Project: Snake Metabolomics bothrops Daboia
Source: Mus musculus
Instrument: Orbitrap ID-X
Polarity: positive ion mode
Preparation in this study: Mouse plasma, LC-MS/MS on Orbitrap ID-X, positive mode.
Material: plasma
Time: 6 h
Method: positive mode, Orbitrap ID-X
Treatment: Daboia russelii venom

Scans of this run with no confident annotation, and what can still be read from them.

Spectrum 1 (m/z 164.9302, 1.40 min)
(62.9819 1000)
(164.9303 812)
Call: Reads as inorganic or metal-containing ion.

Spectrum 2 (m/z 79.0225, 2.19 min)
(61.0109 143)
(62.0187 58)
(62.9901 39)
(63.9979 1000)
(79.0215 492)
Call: Tentatively Dimethyl sulfoxide, C[S+](C)[O-] or a related isomer (C2H6OS, [M+H]+).
Ranked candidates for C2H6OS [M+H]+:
  0.18 Dimethyl sulfoxide, C[S+](C)[O-]
  0.04 2-Mercaptoethanol, OCCS
  0.78 something else
Peak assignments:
  61.0109: C2H5S+
  79.0215: C2H7OS+ precursor

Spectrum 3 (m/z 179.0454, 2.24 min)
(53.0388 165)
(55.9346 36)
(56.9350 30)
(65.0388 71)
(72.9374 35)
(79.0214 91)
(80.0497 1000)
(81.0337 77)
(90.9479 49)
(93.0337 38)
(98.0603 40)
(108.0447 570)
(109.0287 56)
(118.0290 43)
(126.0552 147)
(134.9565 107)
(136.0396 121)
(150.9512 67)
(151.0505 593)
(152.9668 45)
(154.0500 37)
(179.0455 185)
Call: Ion formula probably C8H7N2O3+.
Ranked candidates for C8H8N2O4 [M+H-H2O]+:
  0.10 4-(2,4-dioxo-1H-pyrimidin-5-yl)but-3-enoic acid, O=C(O)CC=Cc1c[nH]c(=O)[nH]c1=O
  0.90 something else
Peak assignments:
  53.0388: C4H5+
  65.0388: C5H5+
  80.0497: C5H6N+
  81.0337: C5H5O+
  108.0447: C6H6NO+
  109.0287: C6H5O2+
  118.0290: C7H4NO+
  136.0396: C7H6NO2+
  151.0505: C7H7N2O2+
  179.0455: C8H7N2O3+ precursor
